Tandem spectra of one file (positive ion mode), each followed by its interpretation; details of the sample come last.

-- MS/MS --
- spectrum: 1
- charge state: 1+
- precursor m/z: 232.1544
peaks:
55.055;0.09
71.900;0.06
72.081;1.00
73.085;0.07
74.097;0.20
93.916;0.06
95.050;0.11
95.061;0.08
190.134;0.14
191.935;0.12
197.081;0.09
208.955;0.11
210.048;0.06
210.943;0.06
Best ion formula, uncertain: C11H22NO4+. Eluted at 1.2 min.
Fragment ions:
m/z 55.055 C4H7+
m/z 72.081 C4H10N+
m/z 74.097 C4H12N+
m/z 95.050 C6H7O+

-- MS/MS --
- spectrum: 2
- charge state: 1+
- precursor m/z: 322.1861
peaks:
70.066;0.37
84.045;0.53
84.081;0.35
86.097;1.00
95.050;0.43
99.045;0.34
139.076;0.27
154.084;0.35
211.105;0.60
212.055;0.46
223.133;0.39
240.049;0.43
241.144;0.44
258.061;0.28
Candidate ion formulas, none certain: C14H28NO7+ 0.64. If C14H28NO7+: fragment formulas: 241.144 C13H21O4+, 223.133 C13H19O3+, 139.076 C8H11O2+, 99.045 C5H7O2+, 95.050 C6H7O+. Eluted at 2.2 min.

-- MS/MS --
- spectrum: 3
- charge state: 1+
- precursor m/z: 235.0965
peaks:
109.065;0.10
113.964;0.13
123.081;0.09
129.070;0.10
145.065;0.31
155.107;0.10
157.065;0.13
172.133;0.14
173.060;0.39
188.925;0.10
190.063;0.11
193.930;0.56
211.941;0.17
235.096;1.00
Composition C13H15O4+; not identified further. Eluted at 2.4 min.
Fragment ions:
m/z 109.065 C7H9O+
m/z 123.081 C8H11O+
m/z 129.070 C10H9+
m/z 145.065 C10H9O+
m/z 157.065 C11H9O+
m/z 173.060 C11H9O2+
m/z 190.063 C11H10O3+•
m/z 235.096 C13H15O4+ precursor

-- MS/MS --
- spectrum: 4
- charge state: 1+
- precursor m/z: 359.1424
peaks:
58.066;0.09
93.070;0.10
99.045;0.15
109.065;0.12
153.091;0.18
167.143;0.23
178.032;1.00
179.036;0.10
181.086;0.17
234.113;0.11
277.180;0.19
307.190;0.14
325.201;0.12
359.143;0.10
Candidate ion formulas, none certain: C19H23N2O3S+ 0.62. Top candidate: [M+H]+ of C19H22N2O3S. If C19H23N2O3S+: fragments: 234.113 C13H16NO3+, 181.086 C10H13O3+, 178.032 C9H8NOS+, 167.143 C11H19O+, 153.091 C9H13O2+, 109.065 C7H9O+, 99.045 C5H7O2+, 93.070 C7H9+, 58.066 C3H8N+. Eluted at 3.2 min.

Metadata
Organism or sample type: Homo sapiens
MS platform: Q Exactive
Study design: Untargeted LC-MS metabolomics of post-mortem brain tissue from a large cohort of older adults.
Material: brain tissue
Project: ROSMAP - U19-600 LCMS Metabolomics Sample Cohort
Tags: brain
Accession: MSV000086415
